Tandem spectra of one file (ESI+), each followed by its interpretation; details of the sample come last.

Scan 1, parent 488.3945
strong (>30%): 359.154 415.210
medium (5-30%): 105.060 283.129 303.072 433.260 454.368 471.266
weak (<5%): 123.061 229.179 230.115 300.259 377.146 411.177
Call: Ion formula C27H54NO6+; adduct and structure open. A better scan would help confirm this. Much of the strong signal is not assigned to this ion. RT 17.9 min.

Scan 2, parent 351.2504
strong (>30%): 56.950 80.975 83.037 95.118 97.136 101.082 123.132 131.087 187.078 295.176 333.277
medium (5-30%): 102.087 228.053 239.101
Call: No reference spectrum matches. Formula: undetermined. RT 17.9 min.

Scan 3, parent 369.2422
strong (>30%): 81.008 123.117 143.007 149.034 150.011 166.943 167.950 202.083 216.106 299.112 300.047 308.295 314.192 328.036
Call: Tentative composition C24H33O3+. A better scan would help confirm this. Much of the strong signal is not assigned to this ion. RT 17.9 min.

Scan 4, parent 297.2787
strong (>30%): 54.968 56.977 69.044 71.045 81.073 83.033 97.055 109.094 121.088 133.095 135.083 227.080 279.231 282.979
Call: Ion formula C19H37O2+; adduct and structure open. A better scan would help confirm this. Much of the strong signal is not assigned to this ion. RT 17.9 min.

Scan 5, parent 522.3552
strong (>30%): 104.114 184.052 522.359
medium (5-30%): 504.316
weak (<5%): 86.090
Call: Ion formula C26H53NO7P+; adduct and structure open. A better scan would help confirm this. RT 17.9 min.

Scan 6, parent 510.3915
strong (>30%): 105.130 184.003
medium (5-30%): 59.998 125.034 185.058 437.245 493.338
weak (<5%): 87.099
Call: Tentative composition C26H57NO6P+. A better scan would help confirm this. Much of the strong signal is not assigned to this ion. RT 17.9 min.

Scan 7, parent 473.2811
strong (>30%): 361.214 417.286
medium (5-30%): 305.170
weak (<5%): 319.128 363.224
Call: Tentative composition C28H42O4P+. A better scan would help confirm this. Much of the strong signal is not assigned to this ion. RT 17.9 min.

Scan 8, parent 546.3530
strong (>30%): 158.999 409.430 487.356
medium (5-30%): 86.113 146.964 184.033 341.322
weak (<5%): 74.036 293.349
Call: Ion formula C26H54NNaO7P+; adduct and structure open. A better scan would help confirm this. RT 17.9 min.

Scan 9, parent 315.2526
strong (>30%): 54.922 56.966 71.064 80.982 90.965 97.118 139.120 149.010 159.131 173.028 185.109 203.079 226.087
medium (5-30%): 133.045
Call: Tentative composition C18H35O4+. A better scan would help confirm this. Much of the strong signal is not assigned to this ion. RT 17.9 min.

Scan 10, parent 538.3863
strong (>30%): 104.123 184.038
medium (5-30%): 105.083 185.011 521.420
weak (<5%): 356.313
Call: Tentative composition C27H57NO7P+. A better scan would help confirm this. RT 17.9 min.

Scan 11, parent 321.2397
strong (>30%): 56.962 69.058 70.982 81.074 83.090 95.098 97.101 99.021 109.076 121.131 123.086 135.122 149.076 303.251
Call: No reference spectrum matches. Formula: undetermined. RT 17.9 min.

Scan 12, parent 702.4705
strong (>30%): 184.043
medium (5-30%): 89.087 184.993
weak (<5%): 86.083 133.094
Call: Likely formula C37H70NO10P ([M+H-H2O]+, ion C37H69NO9P+). A better scan would help confirm this. RT 17.9 min.

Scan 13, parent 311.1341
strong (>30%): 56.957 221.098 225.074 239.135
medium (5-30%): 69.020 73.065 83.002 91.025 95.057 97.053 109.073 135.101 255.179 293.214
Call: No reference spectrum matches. Formula: undetermined. Mass differences fit C6H8O6 to 135.101. RT 17.9 min.

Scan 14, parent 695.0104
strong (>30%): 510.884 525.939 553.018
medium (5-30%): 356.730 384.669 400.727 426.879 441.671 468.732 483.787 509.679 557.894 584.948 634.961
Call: Reads as inorganic or metal-containing ion. RT 17.9 min.

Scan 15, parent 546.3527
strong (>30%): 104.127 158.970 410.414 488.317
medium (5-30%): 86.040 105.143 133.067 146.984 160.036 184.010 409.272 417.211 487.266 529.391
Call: Tentative composition C26H54NNaO7P+. RT 17.9 min.

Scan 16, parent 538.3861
strong (>30%): 340.356 [C22H46NO+]
medium (5-30%): 123.116 [C9H15+] 184.115 283.328
weak (<5%): 185.069 300.310 366.386 522.458
Call: Tentative composition C27H57NO7P+. RT 17.9 min.

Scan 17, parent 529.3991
strong (>30%): 104.112 184.097 [C9H14NO3+]
medium (5-30%): 511.387 [C32H51N2O3+]
weak (<5%): 86.111
Call: Tentative composition C32H53N2O4+. RT 17.9 min.
Chance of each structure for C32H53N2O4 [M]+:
  Rocuronium, C=CC[N+]1(C2CC3C4CCC5CC(O)C(N6CCOCC6)CC5(C)C4CCC3(C)C2OC(C)=O)CCCC1, p=12%
  not listed, p=88%

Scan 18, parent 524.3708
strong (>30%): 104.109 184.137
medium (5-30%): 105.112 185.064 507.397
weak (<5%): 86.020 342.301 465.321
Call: Ion formula C26H55NO7P+; adduct and structure open. RT 17.9 min.

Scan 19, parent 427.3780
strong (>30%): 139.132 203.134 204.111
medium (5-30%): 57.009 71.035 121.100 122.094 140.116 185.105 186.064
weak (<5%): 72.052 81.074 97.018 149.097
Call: Ion formula C26H51O4+; adduct and structure open. A better scan would help confirm this. Much of the strong signal is not assigned to this ion. RT 17.9 min.

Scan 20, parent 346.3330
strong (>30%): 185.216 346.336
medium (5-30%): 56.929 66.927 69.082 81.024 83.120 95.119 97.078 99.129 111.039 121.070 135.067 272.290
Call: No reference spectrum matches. Formula: undetermined. RT 17.9 min.

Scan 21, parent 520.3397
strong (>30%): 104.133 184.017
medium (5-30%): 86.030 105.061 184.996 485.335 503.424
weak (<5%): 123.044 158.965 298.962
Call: Ion formula C26H51NO7P+; adduct and structure open. A better scan would help confirm this. RT 17.9 min.

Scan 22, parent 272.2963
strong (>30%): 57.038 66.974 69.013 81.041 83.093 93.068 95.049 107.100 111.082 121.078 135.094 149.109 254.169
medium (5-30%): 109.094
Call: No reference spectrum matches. Formula: undetermined. RT 17.9 min.

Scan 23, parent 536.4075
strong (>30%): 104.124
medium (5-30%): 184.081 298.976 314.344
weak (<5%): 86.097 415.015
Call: Tentative composition C28H59NO6P+. A better scan would help confirm this. Much of the strong signal is not assigned to this ion. RT 17.9 min.

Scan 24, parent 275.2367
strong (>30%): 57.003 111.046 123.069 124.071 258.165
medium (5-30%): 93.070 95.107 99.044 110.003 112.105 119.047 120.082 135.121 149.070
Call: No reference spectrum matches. Formula: undetermined. RT 17.9 min.

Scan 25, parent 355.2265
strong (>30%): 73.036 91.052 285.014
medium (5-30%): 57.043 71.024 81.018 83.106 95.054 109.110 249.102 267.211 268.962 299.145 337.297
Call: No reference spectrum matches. Formula: undetermined. RT 17.9 min.

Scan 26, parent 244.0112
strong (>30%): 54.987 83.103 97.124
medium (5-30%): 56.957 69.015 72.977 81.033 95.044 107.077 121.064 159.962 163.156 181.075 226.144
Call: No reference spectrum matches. Formula: undetermined. RT 17.9 min.

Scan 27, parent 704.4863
strong (>30%): 184.039 [C11H6NO2+]
medium (5-30%): 185.094 [C6H18O4P+]
weak (<5%): 86.086 183.078 340.265
Call: Tentative composition C37H71NO9P+. A better scan would help confirm this. RT 17.9 min.

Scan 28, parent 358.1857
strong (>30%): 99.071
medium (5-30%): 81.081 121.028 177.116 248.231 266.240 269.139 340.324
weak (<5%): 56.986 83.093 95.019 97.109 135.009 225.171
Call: Tentative composition C17H28NO7+. A better scan would help confirm this. Much of the strong signal is not assigned to this ion. RT 17.9 min.

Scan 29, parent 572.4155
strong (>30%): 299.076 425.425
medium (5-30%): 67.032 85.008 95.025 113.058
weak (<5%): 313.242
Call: Ion formula C31H58NO8+; adduct and structure open. A better scan would help confirm this. RT 17.9 min.

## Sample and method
Organism: Homo sapiens
MS platform: Orbitrap Eclipse
Run details: material: plasma (NIST SRM 1950 reference material); method: MS/MS in quadrupole linear ion trap
Data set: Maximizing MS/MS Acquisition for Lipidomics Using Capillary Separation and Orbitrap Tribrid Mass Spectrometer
